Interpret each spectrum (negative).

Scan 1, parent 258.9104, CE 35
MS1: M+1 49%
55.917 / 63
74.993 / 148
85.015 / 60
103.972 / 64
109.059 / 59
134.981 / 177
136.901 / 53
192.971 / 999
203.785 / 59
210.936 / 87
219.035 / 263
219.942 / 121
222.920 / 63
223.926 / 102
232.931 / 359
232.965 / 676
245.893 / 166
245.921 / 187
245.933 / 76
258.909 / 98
Likely inorganic or metal-containing ion. tR 1189 s.

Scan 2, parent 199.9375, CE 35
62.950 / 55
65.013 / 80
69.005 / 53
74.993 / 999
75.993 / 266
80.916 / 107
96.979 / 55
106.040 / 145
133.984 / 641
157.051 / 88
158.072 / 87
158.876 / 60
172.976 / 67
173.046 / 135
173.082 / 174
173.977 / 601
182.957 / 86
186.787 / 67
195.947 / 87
Formula: undetermined. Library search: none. tR 1236 s.

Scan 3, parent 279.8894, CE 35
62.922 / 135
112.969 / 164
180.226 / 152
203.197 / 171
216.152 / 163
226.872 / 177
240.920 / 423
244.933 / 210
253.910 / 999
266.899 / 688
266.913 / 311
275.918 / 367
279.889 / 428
Likely inorganic or metal-containing ion. tR 1391 s.

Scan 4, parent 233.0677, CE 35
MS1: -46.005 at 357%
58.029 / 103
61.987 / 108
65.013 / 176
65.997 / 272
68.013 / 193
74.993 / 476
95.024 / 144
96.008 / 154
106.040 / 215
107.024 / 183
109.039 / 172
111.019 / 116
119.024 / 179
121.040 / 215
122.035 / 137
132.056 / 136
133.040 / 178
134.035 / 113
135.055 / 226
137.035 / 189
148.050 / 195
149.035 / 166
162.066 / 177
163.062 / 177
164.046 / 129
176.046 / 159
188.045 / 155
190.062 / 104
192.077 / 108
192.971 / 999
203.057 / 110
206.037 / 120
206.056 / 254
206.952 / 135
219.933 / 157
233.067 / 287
Tentative composition C10H9N4O3-. This scan alone may not settle the call. tR 1451 s.

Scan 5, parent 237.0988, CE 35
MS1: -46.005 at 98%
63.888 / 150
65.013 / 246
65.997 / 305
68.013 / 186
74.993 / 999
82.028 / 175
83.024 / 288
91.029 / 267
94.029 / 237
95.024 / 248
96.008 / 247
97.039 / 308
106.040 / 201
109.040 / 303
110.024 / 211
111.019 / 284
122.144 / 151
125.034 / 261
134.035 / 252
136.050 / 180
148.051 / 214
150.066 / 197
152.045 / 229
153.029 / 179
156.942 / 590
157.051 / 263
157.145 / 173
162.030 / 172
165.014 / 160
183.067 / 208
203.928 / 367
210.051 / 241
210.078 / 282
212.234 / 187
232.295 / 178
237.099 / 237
Neutral losses: 3 H2O to 183.067. Formula: undetermined. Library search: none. tR 1469 s.

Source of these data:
Mass spectrometer: Q Exactive
Run type: blank
Method: HILIC negative mode DDA
Dataset: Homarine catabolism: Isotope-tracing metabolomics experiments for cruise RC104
